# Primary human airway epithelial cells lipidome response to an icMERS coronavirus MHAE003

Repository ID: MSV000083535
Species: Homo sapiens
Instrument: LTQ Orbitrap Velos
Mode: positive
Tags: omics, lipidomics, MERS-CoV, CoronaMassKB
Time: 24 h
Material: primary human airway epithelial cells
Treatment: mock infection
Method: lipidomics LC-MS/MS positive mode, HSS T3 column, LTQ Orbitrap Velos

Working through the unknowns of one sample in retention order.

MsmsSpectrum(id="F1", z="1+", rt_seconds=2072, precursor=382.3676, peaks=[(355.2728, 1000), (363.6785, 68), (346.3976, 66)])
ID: Ion formula probably C24H48NO2+. Some main peaks are unassigned, so the spectrum may be mixed.

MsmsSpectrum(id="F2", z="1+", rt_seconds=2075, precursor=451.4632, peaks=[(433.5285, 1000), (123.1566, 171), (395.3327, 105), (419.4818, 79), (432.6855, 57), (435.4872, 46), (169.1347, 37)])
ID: The ion is C29H59N2O+. This scan alone may not settle the call. Some main peaks are unassigned, so the spectrum may be mixed.

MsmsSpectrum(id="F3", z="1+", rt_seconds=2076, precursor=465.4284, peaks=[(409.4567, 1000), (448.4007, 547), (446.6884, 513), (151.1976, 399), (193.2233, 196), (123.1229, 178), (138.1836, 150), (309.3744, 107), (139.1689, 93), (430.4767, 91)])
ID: The ion is C30H57O3+. This scan alone may not settle the call.

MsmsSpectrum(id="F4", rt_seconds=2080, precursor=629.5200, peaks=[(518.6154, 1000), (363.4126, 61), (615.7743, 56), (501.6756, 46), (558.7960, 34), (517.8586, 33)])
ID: Likely inorganic or metal-containing ion. This scan alone may not settle the call. Confidence 0.78.

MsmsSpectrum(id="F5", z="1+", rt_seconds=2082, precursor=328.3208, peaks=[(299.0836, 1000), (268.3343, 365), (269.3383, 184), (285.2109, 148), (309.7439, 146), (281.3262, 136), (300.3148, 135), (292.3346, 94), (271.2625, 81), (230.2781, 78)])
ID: The ion is C20H42NO2+. Some main peaks are unassigned, so the spectrum may be mixed.

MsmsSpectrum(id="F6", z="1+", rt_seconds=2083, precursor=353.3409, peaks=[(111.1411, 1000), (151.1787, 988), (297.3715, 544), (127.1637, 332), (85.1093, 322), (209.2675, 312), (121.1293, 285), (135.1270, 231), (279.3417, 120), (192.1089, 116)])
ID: The ion is C23H45O2+. This scan alone may not settle the call. Some main peaks are unassigned, so the spectrum may be mixed.

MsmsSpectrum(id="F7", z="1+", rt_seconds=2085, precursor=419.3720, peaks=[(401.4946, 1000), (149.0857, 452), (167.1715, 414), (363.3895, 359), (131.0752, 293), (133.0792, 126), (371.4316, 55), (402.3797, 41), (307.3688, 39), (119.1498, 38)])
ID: Ion formula probably C24H51O5+. This scan alone may not settle the call. Some main peaks are unassigned, so the spectrum may be mixed.

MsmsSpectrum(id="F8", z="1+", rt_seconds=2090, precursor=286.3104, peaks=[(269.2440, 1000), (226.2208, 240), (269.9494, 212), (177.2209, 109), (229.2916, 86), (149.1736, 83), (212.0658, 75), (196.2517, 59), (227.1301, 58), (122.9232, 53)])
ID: Ion formula probably C18H40NO+. This scan alone may not settle the call. Some main peaks are unassigned, so the spectrum may be mixed.

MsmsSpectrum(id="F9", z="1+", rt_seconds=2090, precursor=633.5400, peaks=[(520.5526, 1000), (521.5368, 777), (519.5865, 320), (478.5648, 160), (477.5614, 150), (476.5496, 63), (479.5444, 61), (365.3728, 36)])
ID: Likely inorganic or metal-containing ion. This scan alone may not settle the call. Confidence 0.75.

MsmsSpectrum(id="F10", z="1+", rt_seconds=2091, precursor=368.3517, peaks=[(350.3418, 1000, "C23H44NO+ (H2O lost)"), (323.3312, 455, "C22H43O+ (CH3NO lost)"), (326.3420, 180, "C21H44NO+ (C2H2O lost)"), (322.3473, 125, "C22H44N+ (CH2O2 lost)"), (298.3107, 91, "C19H40NO+ (C4H6O lost)"), (112.0759, 79), (340.3571, 75, "C22H46NO+ (CO lost)"), (310.3108, 68, "C20H40NO+ (C3H6O lost)"), (296.3150, 65), (336.3455, 55)])
ID: Ion formula probably C23H46NO2+. This scan alone may not settle the call. Confidence 0.72.

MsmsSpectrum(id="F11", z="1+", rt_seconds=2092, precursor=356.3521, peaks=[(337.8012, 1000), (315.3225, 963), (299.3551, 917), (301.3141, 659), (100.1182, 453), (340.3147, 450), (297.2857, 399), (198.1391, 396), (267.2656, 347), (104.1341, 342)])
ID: Ion formula probably C22H46NO2+. Some main peaks are unassigned, so the spectrum may be mixed.

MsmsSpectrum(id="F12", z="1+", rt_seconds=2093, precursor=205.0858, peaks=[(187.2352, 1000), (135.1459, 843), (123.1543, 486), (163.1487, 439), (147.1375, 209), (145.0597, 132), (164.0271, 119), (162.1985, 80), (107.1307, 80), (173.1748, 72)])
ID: Formula: undetermined. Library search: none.

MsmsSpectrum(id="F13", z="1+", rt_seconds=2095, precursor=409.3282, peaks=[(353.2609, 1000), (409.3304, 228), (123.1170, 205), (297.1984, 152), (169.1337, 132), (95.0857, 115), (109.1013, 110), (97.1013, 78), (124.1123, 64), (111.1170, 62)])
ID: Ion formula probably C25H45O4+. This spectrum alone may not be enough to confirm it. Some main peaks are unassigned, so the spectrum may be mixed.

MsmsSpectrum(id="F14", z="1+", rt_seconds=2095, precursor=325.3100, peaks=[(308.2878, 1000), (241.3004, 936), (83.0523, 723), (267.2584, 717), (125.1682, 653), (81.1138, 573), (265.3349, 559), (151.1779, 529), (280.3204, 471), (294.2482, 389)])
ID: The ion is C21H41O2+. This scan alone may not settle the call. Some main peaks are unassigned, so the spectrum may be mixed.

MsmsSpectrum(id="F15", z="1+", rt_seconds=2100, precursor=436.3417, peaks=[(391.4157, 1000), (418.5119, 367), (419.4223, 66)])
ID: Ion formula probably C26H46NO4+. This scan alone may not settle the call. Some main peaks are unassigned, so the spectrum may be mixed.
